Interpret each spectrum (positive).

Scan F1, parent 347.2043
163.073 100 C6H7N6+
239.125 72
177.089 20 C7H9N6+
315.178 18 C12H23N6O4+ (CH4O lost)
164.075 8
209.114 7
240.128 7
207.099 5 C7H15N2O5+
283.152 4
316.179 3
178.091 2
Assignment: [M+H]+ of C13H26N6O5; best candidate, uncertain: COCNc1nc(N(COC)COC)nc(N(COC)COC)n1. RT = 5.9 min.
Ranked candidates for C13H26N6O5 [M+H]+: COCNc1nc(N(COC)COC)nc(N(COC)COC)n1, p=69% | none of these, p=31%

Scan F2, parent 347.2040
163.073 100 C6H7N6+
239.125 60
177.089 19
315.177 15 C12H23N6O4+ (CH4O lost)
209.115 7
240.128 6
164.075 6
207.099 6
283.151 3
Assignment: [M+H]+ of C13H26N6O5; best candidate, uncertain: COCNc1nc(N(COC)COC)nc(N(COC)COC)n1. RT = 5.9 min.
Ranked candidates for C13H26N6O5 [M+H]+: COCNc1nc(N(COC)COC)nc(N(COC)COC)n1, p=69% | none of these, p=31%

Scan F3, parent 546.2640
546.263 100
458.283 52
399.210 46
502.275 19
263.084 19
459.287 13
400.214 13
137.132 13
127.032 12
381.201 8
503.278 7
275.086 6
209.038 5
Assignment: Mass differences fit CO2 to 502.275. Formula: undetermined. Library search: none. RT = 6.0 min

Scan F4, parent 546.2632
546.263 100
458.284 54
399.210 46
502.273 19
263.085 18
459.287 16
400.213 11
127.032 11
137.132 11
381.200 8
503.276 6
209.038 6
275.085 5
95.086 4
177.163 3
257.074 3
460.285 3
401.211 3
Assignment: Mass differences fit CO2 to 502.273. Small ions: 95.086 C7H11+. Formula: undetermined. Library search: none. RT = 6.2 min

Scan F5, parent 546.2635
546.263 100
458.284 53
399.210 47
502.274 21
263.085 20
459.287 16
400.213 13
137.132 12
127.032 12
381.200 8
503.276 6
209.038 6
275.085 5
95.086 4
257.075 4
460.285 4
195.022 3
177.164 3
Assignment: Mass differences fit CO2 to 502.274. Small ions: 95.086 C7H11+. Formula: undetermined. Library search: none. RT = 6.2 min

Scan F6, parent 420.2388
388.212 100 C22H30NO5+ (CH4O lost)
420.238 74 C23H34NO6+ (precursor)
389.216 28
175.148 13 C13H19+
338.176 10 C21H24NO3+ (C2H10O3 lost)
177.163 9
119.086 8 C9H11+
152.034 5 C7H6NO3+
135.117 5 C10H15+
282.112 5
107.085 5 C8H11+
370.204 4
Assignment: Likely formula C23H33NO6 ([M+H]+, ion C23H34NO6+). RT = 6.7 min

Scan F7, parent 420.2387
388.212 100 C22H30NO5+ (CH4O lost)
420.239 73 C23H34NO6+ (precursor)
389.215 26
175.148 16 C13H19+
338.175 12 C21H24NO3+ (C2H10O3 lost)
119.085 12 C9H11+
182.044 7 C8H8NO4+
177.164 6
282.112 6
121.102 6 C9H13+
370.202 5 C22H28NO4+ (CH6O2 lost)
356.186 5 C21H26NO4+ (C2H8O2 lost)
166.014 5 C7H4NO4+
152.034 4 C7H6NO3+
95.086 4
240.065 4
135.117 4
242.082 4
Assignment: Likely formula C23H33NO6 ([M+H]+, ion C23H34NO6+). RT = 6.7 min

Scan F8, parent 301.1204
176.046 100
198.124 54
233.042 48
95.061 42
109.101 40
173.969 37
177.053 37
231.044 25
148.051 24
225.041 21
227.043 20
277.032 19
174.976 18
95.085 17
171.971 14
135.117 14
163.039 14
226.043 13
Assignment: Small ions: 135.117 C10H15+, 109.101 C8H13+, 95.085 C7H11+, 95.061 C5H7N2+. Formula: undetermined. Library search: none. RT = 6.9 min

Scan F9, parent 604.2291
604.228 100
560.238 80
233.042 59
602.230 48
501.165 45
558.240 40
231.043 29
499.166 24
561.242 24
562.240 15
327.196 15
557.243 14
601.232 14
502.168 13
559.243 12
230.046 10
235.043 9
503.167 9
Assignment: Mass differences fit CO2 to 560.238. Formula: undetermined. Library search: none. RT = 7.0 min

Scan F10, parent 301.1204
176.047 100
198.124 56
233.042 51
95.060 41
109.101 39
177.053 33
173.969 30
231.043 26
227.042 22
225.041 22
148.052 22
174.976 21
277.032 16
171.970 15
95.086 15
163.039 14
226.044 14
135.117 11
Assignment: Small ions: 135.117 C10H15+, 109.101 C8H13+, 95.086 C7H11+, 95.060 C5H7N2+. Formula: undetermined. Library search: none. RT = 7.0 min

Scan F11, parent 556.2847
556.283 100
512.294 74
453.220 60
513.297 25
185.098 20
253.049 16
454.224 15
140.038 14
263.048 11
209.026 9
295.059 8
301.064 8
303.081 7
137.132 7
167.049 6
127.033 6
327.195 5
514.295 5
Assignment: Mass differences fit CO2 to 512.294. Formula: undetermined. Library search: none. RT = 7.0 min

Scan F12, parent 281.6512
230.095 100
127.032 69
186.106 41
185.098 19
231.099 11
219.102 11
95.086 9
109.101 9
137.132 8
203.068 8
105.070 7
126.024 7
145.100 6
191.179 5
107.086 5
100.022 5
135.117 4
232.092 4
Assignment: Formula: undetermined. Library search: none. RT = 7.0 min

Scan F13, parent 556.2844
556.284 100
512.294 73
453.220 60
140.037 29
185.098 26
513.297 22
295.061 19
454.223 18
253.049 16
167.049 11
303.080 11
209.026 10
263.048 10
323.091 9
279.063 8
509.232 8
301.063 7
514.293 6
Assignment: Mass differences fit CO2 to 512.294. Formula: undetermined. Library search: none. RT = 7.0 min

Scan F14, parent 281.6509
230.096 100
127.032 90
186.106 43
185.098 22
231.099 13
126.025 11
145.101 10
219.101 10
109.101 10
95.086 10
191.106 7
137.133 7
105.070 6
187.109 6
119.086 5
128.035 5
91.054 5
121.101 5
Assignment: Formula: undetermined. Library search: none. RT = 7.0 min

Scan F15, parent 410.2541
378.228 100 C21H32NO5+ (CH4O lost)
410.254 36 C22H36NO6+ (precursor)
379.231 22
170.045 13 C7H8NO4+
128.034 9 C5H6NO3+
177.163 8
408.237 5
95.085 5 C7H11+
Assignment: Ion formula probably C22H36NO6+. RT = 7.0 min

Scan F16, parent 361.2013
361.201 100 C21H29O5+ (precursor)
149.060 42 C9H9O2+
205.050 21 C11H9O4+
137.132 11
95.086 10 C7H11+
237.076 9 C12H13O5+
171.029 8 C7H7O5+
359.222 6
191.071 6 C11H11O3+
169.049 5 C8H9O4+
150.063 5
81.069 5 C6H9+
177.165 4
109.101 4 C8H13+
Assignment: Ion formula probably C21H29O5+. RT = 7.0 min

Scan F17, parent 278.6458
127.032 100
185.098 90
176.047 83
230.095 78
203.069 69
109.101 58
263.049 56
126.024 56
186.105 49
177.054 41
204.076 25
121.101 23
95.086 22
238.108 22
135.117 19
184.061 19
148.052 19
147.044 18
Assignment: Formula: undetermined. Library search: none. RT = 7.1 min

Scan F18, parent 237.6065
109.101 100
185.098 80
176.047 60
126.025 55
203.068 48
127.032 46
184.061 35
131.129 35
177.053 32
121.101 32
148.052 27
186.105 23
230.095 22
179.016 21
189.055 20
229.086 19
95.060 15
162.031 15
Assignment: Formula: undetermined. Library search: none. RT = 7.1 min

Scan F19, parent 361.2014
361.201 100 C21H29O5+ (precursor)
149.059 46 C9H9O2+
205.049 26 C11H9O4+
137.132 12
359.222 11
169.049 11 C8H9O4+
95.085 9 C7H11+
209.081 9 C11H13O4+
237.076 8 C12H13O5+
171.029 6 C7H7O5+
191.070 5 C11H11O3+
177.164 5
107.085 5 C8H11+
109.102 5 C8H13+
123.116 4 C9H15+
207.064 4 C11H11O4+
140.037 4
235.097 4 C13H15O4+
Assignment: Ion formula probably C21H29O5+. RT = 7.1 min

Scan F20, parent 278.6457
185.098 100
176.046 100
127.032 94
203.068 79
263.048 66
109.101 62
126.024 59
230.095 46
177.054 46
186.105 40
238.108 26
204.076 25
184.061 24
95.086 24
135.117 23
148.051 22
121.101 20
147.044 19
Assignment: Formula: undetermined. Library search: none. RT = 7.1 min

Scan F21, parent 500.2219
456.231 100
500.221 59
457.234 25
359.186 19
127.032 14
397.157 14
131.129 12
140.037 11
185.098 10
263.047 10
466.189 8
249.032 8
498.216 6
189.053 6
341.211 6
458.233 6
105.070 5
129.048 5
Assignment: Mass differences fit CO2 to 456.231. Small ions: 131.129 C5H15N4+, 105.070 C8H9+. Formula: undetermined. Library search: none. RT = 7.1 min

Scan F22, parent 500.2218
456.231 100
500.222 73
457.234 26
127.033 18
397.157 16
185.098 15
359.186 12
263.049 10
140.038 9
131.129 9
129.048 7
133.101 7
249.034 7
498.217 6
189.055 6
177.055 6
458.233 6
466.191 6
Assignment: Mass differences fit CO2 to 456.231. Small ions: 133.101 C10H13+, 131.129 C5H15N4+. Formula: undetermined. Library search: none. RT = 7.1 min

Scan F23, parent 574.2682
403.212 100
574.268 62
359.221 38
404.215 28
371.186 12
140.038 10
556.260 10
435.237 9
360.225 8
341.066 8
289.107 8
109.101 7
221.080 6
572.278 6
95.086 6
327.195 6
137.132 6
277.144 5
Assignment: Mass differences fit C8H13NO5 to 371.186. Small ions: 109.101 C8H13+, 95.086 C7H11+. Formula candidates: C36H36N3O4+, score 0.08. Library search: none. RT = 7.1 min

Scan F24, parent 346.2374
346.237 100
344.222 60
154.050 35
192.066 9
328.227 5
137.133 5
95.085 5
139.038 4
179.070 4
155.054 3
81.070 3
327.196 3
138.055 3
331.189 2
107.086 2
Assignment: Likely formula C21H31NO3 ([M+H]+, ion C21H32NO3+). RT = 7.2 min

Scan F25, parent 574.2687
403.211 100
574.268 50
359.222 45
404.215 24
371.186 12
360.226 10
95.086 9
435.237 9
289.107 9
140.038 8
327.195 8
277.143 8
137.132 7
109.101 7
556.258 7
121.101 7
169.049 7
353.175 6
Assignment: Mass differences fit C8H13NO5 to 371.186. Small ions: 121.101 C9H13+, 109.101 C8H13+, 95.086 C7H11+. Formula candidates: C36H36N3O4+, score 0.16. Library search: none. RT = 7.2 min

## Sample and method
Sample origin: Ircinia (sponge)
Preparation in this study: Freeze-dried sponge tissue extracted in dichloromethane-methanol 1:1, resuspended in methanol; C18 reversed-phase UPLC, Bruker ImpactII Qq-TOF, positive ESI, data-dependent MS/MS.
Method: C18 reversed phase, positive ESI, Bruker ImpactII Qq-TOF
Setting: Solomon Islands
Material: frozen sponge tissue
Extract: dichloromethane-methanol (1:1)
Data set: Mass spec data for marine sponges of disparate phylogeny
